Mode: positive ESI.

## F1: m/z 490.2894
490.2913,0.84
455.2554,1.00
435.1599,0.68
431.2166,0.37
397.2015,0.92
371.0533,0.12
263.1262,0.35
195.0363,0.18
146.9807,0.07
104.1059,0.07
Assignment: Ion formula probably C22H46NNaO7P+. This scan alone may not settle the call. Retention 66 s.

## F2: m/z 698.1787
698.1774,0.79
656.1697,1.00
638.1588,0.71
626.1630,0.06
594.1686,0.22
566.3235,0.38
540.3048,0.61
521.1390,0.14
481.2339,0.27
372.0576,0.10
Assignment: Mass differences fit C2H2O to 656.1697, C2H4O2 to 638.1588. No formula scored well. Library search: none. Retention 66 s.

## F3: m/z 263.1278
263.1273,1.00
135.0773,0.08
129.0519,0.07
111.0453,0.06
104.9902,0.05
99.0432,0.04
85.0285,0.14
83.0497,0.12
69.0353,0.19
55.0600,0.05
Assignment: Ion formula probably C15H19O4+. This scan alone may not settle the call. Retention 67 s.

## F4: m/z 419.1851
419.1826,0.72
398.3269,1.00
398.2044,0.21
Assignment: Ion formula probably C24H28NaO5+. Some main peaks are unassigned, so the spectrum may be mixed. Retention 68 s.

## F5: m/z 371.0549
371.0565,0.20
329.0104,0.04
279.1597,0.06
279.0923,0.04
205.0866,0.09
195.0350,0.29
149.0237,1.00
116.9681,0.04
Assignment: Reads as metal adduct ion. This scan alone may not settle the call. Confidence 0.76. Retention 70 s.

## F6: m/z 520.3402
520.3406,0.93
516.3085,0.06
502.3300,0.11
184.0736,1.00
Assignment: Ion C26H51NO7P+, likely [M+H]+ of C26H50NO7P; structure open. Class: Glycerophospholipids. Confidence 0.94. Retention 70 s.
Annotated peaks: 520.3406 = precursor; 502.3300 = C26H49NO6P+ (loss of H2O); 184.0736 = C5H15NO4P+

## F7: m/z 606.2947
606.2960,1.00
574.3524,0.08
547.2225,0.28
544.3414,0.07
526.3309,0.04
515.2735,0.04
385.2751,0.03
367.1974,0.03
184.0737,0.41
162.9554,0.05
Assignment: Tentatively the lipid LPC 22:6 (C30H50NO7P, [M+K]+). Another ion of the same compound would help confirm this. Confidence 0.63. Retention 71 s.
Annotated peaks: 606.2960 = precursor; 547.2225 = C27H41KO7P+ (loss of C3H9N); 526.3309 = C30H49KNO4+ (loss of HPO3); 385.2751 = C25H37O3+; 162.9554 = C2H5KO4P+

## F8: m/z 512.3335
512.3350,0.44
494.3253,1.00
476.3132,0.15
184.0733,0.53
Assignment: Tentatively the lipid LPC 16:0;O (C24H50NO8P, [M+H]+). This scan alone may not settle the call. Confidence 0.72. Retention 73 s.
Annotated peaks: 512.3350 = precursor; 494.3253 = C24H49NO7P+ (loss of H2O); 476.3132 = C24H47NO6P+ (loss of 2 H2O); 184.0733 = C5H15NO4P+

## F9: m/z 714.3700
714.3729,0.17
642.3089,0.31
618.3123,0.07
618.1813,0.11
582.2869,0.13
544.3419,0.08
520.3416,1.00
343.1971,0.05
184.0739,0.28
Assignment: Candidate ion formulas, none certain: C35H56NO14+ 0.36. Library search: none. Retention 76 s.

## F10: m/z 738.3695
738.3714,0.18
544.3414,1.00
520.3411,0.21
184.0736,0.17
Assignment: Candidate ion formulas, none certain: C30H61NO17P+ 0.08. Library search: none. Retention 76 s.

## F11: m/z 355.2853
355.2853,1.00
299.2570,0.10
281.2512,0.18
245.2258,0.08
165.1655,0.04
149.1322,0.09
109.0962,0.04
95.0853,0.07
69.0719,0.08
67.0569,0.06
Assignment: Ion formula probably C21H39O4+. Retention 77 s.

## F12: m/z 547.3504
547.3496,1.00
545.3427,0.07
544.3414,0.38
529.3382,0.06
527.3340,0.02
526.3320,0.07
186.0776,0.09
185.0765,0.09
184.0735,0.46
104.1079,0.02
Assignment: Tentatively the lipid LPC 19:4 (C27H48NO7P, [M+NH4]+). Retention 78 s.

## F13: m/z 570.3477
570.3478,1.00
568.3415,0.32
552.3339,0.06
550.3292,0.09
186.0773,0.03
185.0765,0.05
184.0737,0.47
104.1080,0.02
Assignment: Tentatively the lipid LPC 22:6 (C30H50NO7P, [M+H]+). What was isolated is the M+2 isotope of that ion. Confidence 0.63. Retention 78 s.

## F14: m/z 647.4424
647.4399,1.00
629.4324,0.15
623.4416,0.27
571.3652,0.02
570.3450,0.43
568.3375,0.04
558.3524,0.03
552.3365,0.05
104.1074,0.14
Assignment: Mass differences fit H2O to 629.4324. Candidate ion formulas, none certain: C40H59N2O5+ 0.69. Top candidate: [M+H]+ of C40H58N2O5. Assuming C40H59N2O5+: fragment formulas: 629.4324 C40H57N2O4+, 104.1074 C5H14NO+. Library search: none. Retention 79 s.

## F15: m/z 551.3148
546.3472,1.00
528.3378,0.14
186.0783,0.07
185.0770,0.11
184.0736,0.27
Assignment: Ion formula probably C30H48O7P+. Another ion of the same compound would help confirm this. Some main peaks are unassigned, so the spectrum may be mixed. Retention 80 s.

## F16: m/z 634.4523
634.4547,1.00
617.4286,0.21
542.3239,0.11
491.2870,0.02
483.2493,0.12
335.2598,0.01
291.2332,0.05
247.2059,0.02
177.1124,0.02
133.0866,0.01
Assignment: Tentatively Nonoxynol-9, CCCCCCCCCc1ccc(OCCOCCOCCOCCOCCOCCOCCOCCOCCO)cc1 (C33H60O10, [M+NH4]+). Class: Phenol ethers. Confidence 0.57. Retention 84 s.
Structure candidates for C33H60O10 [M+NH4]+, most likely first: Nonoxynol-9, CCCCCCCCCc1ccc(OCCOCCOCCOCCOCCOCCOCCOCCOCCO)cc1 0.57; CCC(C)CC(C)(CC)c1ccc(OCCOCCOCCOCCOCCOCCOCCOCCOCCO)cc1 0.11; CCC(C)CCC(CC)c1ccc(OCCOCCOCCOCCOCCOCCOCCOCCOCCO)cc1 0.10; CCCCCC(C)(CC)c1ccc(OCCOCCOCCOCCOCCOCCOCCOCCOCCO)cc1 0.04; CCCCCCC(C)(C)c1ccc(OCCOCCOCCOCCOCCOCCOCCOCCOCCO)cc1 0.04; none of these 0.14
Annotated peaks: 617.4286 = C33H61O10+ (loss of NH3); 491.2870 = C24H43O10+; 335.2598 = C21H35O3+; 291.2332 = C19H31O2+; 247.2059 = C17H27O+; 177.1124 = C8H17O4+; 133.0866 = C6H13O3+

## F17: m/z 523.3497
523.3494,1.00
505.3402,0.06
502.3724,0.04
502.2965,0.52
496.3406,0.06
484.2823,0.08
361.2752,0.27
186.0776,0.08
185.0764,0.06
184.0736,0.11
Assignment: Ion formula probably C25H52N2O7P+. This scan alone may not settle the call. Retention 85 s.

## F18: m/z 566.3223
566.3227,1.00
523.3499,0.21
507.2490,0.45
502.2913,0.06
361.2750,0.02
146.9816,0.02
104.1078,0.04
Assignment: Likely the lipid LPC 20:4 (C28H50NO7P, [M+Na]+). Confidence 0.81. Retention 85 s.
Annotated peaks: 566.3227 = precursor; 507.2490 = C25H41NaO7P+ (loss of C3H9N); 502.2913 = C23H46NNaO7P+ (loss of C5H4); 361.2750 = C23H37O3+; 146.9816 = C2H5NaO4P+; 104.1078 = C5H14NO+

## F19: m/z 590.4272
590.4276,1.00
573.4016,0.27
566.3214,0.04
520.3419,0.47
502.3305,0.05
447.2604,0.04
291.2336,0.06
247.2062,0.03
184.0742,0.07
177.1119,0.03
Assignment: Ion formula probably C31H60NO9+. This scan alone may not settle the call. Retention 85 s.

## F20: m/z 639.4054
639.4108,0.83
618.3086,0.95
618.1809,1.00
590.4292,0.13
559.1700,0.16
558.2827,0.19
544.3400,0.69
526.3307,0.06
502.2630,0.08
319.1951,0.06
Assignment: The ion is C33H60NaO10+. Another ion of the same compound would help confirm this. Some main peaks are unassigned, so the spectrum may be mixed. Retention 86 s.

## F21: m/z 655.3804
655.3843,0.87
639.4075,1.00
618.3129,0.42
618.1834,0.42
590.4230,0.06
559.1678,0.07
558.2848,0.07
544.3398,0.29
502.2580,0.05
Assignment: The ion is C33H60KO10+. Another ion of the same compound would help confirm this. Some main peaks are unassigned, so the spectrum may be mixed. Retention 86 s.

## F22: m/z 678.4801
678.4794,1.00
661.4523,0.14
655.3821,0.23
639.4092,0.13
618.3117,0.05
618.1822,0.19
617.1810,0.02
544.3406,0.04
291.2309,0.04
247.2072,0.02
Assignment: Ion formula probably C35H68NO11+. This spectrum alone may not be enough to confirm it. Retention 86 s.

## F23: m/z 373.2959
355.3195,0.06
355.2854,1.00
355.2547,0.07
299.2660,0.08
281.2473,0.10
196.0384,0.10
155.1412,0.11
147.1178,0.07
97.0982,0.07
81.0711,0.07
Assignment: Mass differences fit H2O to 355.2854. Candidate ion formulas, none certain: C21H41O5+ 0.61; C22H37N4O+ 0.37. Top candidate: [M+H]+ of C21H40O5. Assuming C21H41O5+: peaks explained: 355.2854 C21H39O4+, 281.2473 C18H33O2+, 147.1178 C11H15+, 81.0711 C6H9+. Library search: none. Retention 87 s.

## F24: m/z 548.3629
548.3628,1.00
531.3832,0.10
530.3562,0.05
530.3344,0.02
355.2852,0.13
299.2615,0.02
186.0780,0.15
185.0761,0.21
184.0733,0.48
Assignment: Ion formula probably C28H53NO7P+. What was isolated is the M+2 isotope of that ion. Confidence 0.79. Retention 87 s.

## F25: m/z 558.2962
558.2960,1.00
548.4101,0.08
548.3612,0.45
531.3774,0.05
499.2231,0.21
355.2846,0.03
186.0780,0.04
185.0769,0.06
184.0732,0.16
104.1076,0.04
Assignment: Mass differences fit C3H9N to 499.2231. Small ions: 104.1076 C5H14NO+. No formula scored well. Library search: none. Retention 87 s.

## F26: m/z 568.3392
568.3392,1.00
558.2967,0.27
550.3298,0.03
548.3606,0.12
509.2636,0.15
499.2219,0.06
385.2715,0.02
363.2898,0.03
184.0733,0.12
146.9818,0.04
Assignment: Ion formula probably C28H52NNaO7P+. Another ion of the same compound would help confirm this. Retention 88 s.

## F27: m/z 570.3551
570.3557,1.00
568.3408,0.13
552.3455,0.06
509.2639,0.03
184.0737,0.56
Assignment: Ion C30H53NO7P+, likely [M+H]+ of C30H52NO7P; structure open. Class: Glycerophospholipids. Confidence 0.93. Retention 88 s.
Annotated peaks: 570.3557 = precursor; 552.3455 = C30H51NO6P+ (loss of H2O); 184.0737 = C5H15NO4P+

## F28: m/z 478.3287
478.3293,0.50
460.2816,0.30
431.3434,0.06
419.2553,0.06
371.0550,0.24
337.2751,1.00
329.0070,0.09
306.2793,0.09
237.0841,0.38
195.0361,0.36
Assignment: Candidate ion formulas, none certain: C24H49NO6P+ 0.51. Top candidate: [M+H]+ of C24H48NO6P. Assuming C24H49NO6P+: fragment formulas: 419.2553 C21H40O6P+, 337.2751 C21H37O3+, 306.2793 C20H36NO+. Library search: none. Retention 90 s.

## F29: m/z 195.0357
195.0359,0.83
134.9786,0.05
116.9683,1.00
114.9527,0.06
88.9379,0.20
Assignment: Reads as inorganic or metal-containing ion. Confidence 0.80. Retention 92 s.

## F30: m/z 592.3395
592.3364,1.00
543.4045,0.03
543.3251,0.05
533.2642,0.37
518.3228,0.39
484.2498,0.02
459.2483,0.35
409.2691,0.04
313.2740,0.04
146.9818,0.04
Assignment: The ion is C30H52NNaO7P+. Class: Glycerophospholipids. Confidence 0.95. Retention 94 s.
Annotated peaks: 592.3364 = precursor; 533.2642 = C27H43NaO7P+ (loss of C3H9N); 484.2498 = C24H39NO7P+; 459.2483 = C21H41NaO7P+; 313.2740 = C19H37O3+; 146.9818 = C2H5NaO4P+

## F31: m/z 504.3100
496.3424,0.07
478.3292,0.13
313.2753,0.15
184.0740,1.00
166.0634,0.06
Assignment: Tentatively the lipid LPC 17:3 (C25H46NO7P, [M+H]+). Confidence 0.59. Retention 95 s.
Annotated peaks: 313.2753 = C19H37O3+; 184.0740 = C5H15NO4P+; 166.0634 = C5H13NO3P+

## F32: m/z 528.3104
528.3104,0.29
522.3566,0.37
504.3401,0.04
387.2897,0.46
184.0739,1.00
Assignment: Ion formula probably C27H47NO7P+. Class: Glycerophospholipids. Confidence 0.76. Retention 96 s.
Annotated peaks: 528.3104 = precursor; 387.2897 = C25H39O3+; 184.0739 = C5H15NO4P+

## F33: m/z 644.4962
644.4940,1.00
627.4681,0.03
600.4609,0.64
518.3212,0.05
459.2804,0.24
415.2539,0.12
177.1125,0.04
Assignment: Ion C32H70NO11+, likely [M+NH4]+ of C32H66O11; structure open. Retention 96 s.

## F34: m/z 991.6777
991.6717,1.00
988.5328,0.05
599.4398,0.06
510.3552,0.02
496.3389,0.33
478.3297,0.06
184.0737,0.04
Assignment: Ion formula probably C48H101N2O14P2+. Class: Glycerophospholipids. Confidence 0.82. Retention 97 s.
Annotated peaks: 991.6717 = precursor; 478.3297 = C24H49NO6P+; 184.0737 = C5H15NO4P+

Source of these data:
Source: Mus musculus
Treatment: control diet (maternal)
Time: 10.5 months of age
Material: plasma
Method: QTOF positive mode
Title: Metabolomics Workbench ST000779 - GNPS - Lipidomics pilot project for mice exposure to bisphenol A and high fat diets
Repository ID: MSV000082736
